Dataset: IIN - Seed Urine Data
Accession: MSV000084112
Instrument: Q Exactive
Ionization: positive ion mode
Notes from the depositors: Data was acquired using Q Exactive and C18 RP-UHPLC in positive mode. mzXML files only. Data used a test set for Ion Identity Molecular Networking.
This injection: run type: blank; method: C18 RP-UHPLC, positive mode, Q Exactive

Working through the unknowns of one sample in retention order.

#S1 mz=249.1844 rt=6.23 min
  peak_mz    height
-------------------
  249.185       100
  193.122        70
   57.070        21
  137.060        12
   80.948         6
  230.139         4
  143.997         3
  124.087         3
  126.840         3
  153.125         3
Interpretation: [M+H]+ of C16H24O2, probably 3',5'-Bis(tert-butyl)-4'-hydroxyacetophenone, CC(=O)c1cc(C(C)(C)C)c(O)c(C(C)(C)C)c1.
Chance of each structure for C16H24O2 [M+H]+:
- 3',5'-Bis(tert-butyl)-4'-hydroxyacetophenone, CC(=O)c1cc(C(C)(C)C)c(O)c(C(C)(C)C)c1 (0.75)
- 1-(3,5-ditert-butyl-2-hydroxyphenyl)ethanone, CC(=O)c1cc(C(C)(C)C)cc(C(C)(C)C)c1O (0.03)
- 7-tert-butyl-2,2,8-trimethyl-3,4-dihydrochromen-6-ol, Cc1c2c(cc(O)c1C(C)(C)C)CCC(C)(C)O2 (0.03)
- something else (0.19)
Assigned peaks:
- 57.070 C4H9+
- 137.060 C8H9O2+
- 193.122 C12H17O2+ (loss of C4H8)
- 249.185 C16H25O2+ precursor

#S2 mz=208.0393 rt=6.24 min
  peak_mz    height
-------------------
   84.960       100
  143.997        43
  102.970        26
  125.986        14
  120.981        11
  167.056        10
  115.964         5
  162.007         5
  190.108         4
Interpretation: Probably not a sample metabolite as such: calcium adduct ion, CaC7H10N3O2+.

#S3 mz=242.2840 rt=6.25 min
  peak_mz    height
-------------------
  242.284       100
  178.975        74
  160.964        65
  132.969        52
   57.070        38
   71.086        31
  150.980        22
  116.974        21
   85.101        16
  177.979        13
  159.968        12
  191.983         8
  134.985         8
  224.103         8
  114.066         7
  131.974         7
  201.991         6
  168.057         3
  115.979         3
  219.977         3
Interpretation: The ion is C16H36N+. Much of the strong signal is not assigned to this ion.

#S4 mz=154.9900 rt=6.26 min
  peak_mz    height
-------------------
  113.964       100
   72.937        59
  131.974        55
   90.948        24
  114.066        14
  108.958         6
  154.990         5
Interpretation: Reads as inorganic or metal-containing ion.

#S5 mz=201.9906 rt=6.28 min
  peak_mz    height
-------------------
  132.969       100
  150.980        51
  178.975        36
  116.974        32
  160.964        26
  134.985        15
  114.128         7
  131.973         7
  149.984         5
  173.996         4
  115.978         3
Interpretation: Reads as inorganic or metal-containing ion.

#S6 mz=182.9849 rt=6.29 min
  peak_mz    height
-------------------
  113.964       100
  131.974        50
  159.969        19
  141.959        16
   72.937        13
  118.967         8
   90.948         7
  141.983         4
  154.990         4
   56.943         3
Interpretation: Reads as inorganic or metal-containing ion.

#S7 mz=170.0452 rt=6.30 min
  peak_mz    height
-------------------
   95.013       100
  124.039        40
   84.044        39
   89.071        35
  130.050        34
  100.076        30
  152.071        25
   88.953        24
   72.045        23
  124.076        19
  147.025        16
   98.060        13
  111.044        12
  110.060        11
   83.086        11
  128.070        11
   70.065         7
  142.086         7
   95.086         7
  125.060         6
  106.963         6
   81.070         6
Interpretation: Likely N-(2-furoyl)glycine, O=C(O)CNC(=O)c1ccco1 or a close isomer (C7H7NO4, [M+H]+).
Chance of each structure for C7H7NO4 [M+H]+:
- N-(2-furoyl)glycine, O=C(O)CNC(=O)c1ccco1 (0.50)
- something else (0.50)
Assigned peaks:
- 70.065 C4H8N+ (loss of C3O4)
- 72.045 C3H6NO+ (loss of C4H2O3)
- 84.044 C4H6NO+ (loss of C3H2O3)
- 95.013 C5H3O2+ (loss of C2H5NO2)
- 98.060 C5H8NO+ (loss of C2O3)
- 111.044 C6H7O2+ (loss of CHNO2)
- 124.039 C6H6NO2+ (loss of CH2O2)

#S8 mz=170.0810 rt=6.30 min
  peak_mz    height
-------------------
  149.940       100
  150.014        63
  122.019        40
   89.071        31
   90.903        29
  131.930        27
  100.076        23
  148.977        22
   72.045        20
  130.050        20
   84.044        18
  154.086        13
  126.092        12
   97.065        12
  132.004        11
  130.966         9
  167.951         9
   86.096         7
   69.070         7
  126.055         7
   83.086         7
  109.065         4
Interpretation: The ion is C8H12NO3+. This scan alone may not settle the call. Much of the strong signal is not assigned to this ion.

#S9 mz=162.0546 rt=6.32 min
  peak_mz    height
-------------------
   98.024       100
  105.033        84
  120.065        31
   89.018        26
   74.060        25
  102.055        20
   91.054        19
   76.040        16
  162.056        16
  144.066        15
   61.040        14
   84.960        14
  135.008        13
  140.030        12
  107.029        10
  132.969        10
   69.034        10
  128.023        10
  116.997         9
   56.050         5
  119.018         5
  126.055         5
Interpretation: Ion formula probably C9H8NO2+.
Chance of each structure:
- Hippuric acid, O=C(O)CNC(=O)c1ccccc1 as [M+H-H2O]+ (0.17)
- 2-phenyloxazol-5(4H)-one, O=C1CN=C(c2ccccc2)O1 as [M+H]+ (0.07)
- something else (0.76)
Assigned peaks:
- 69.034 C4H5O+ (loss of C5H3NO)
- 91.054 C7H7+ (loss of C2HNO2)
- 98.024 C4H4NO2+ (loss of C5H4)
- 105.033 C7H5O+ (loss of C2H3NO)
- 162.056 C9H8NO2+ precursor

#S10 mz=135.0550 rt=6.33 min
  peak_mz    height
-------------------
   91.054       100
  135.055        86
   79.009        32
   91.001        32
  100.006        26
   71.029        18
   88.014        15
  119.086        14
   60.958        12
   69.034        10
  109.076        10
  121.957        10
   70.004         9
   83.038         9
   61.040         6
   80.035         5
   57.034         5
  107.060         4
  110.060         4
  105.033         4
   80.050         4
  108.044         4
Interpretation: Ion formula probably C7H7N2O+.

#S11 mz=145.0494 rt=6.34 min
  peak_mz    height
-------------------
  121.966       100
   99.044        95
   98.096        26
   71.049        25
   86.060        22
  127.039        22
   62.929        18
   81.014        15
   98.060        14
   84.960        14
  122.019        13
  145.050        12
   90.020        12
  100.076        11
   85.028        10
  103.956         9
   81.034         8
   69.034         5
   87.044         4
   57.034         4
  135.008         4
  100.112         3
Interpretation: The ion is C6H9O4+. Much of the strong signal is not assigned to this ion.

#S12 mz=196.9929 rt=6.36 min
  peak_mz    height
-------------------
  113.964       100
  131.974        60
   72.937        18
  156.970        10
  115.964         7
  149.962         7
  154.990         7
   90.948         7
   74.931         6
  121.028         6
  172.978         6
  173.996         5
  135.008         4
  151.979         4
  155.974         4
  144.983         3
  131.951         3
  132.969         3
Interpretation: Reads as inorganic or metal-containing ion.

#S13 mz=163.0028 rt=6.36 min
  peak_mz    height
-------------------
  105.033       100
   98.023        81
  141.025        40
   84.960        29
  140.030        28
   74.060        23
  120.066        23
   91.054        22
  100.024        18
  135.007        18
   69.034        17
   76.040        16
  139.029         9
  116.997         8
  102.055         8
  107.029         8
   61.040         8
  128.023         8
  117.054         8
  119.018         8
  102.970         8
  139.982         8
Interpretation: Precursor loses CO to 135.007. By mass alone: 98.023 C4H4NO2+.

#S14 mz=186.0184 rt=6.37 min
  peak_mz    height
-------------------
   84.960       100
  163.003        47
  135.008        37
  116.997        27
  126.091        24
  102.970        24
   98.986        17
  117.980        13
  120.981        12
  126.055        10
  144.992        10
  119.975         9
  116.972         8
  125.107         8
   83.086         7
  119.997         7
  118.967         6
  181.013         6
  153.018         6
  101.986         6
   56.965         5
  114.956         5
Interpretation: Reads as inorganic or metal-containing ion. This scan alone may not settle the call.

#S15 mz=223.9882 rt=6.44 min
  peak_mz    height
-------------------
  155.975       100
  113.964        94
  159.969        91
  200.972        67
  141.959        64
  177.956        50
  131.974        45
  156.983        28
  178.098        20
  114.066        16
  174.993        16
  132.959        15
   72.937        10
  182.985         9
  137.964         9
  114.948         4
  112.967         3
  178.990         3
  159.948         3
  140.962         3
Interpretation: Reads as inorganic or metal-containing ion.

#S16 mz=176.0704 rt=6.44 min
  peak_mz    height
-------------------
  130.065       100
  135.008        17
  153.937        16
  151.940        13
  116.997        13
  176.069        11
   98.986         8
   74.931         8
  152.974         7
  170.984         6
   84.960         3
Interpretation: [M+H]+ of C10H9NO2, probably Indole-3-acetic acid, O=C(O)Cc1c[nH]c2ccccc12.
Chance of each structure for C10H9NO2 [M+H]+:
- Indole-3-acetic acid, O=C(O)Cc1c[nH]c2ccccc12 (0.78)
- something else (0.22)
Assigned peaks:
- 130.065 C9H8N+ indolylmethyl (quinolinium)
- 176.069 C10H10NO2+ precursor

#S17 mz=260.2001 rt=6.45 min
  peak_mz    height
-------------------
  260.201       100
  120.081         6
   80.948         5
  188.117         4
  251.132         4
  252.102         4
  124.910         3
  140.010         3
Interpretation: The ion is C17H26NO+. This scan alone may not settle the call.

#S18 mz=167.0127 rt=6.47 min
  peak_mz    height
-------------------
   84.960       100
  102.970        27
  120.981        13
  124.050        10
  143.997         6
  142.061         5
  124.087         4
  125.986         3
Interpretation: Reads as inorganic or metal-containing ion. This scan alone may not settle the call.

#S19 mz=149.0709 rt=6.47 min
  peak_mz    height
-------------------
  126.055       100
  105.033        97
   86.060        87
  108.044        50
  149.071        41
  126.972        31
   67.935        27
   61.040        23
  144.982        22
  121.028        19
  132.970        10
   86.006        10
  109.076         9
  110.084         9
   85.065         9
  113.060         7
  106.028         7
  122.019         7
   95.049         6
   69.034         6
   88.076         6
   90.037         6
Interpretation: Ion formula probably C8H9N2O+.

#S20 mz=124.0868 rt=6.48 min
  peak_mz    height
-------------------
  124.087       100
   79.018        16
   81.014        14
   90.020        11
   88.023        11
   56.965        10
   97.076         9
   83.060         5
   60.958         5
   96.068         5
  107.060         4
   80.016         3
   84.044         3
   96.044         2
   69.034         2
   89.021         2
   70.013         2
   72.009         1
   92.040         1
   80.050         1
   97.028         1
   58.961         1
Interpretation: Ion formula probably C6H10N3+.

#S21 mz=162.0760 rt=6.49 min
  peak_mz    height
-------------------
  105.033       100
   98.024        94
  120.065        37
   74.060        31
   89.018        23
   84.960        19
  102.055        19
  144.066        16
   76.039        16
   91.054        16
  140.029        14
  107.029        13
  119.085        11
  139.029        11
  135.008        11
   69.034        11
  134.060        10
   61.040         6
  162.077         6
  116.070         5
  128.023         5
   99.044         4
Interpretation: C6H12NO4+; most likely C6H11NO4 as [M+H]+. No structure assigned.

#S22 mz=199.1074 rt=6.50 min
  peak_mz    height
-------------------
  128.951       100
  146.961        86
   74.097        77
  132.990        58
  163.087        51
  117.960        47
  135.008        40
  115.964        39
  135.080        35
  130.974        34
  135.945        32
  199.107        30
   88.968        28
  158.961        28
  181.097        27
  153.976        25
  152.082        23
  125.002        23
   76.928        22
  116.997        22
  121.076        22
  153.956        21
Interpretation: The ion is C9H15N2O3+. This ion alone may not settle the call. Much of the strong signal is not assigned to this ion.
